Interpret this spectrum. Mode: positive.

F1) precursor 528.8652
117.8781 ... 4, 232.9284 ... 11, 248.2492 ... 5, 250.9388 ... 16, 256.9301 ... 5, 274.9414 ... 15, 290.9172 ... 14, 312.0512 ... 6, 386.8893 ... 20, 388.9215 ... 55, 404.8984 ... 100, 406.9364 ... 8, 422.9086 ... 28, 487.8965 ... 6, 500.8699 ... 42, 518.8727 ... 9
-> Likely inorganic or metal-containing ion. Elutes at 1.7 min.

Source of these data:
Organism: Hemigraphis
Acquired on: Orbitrap Fusion
Study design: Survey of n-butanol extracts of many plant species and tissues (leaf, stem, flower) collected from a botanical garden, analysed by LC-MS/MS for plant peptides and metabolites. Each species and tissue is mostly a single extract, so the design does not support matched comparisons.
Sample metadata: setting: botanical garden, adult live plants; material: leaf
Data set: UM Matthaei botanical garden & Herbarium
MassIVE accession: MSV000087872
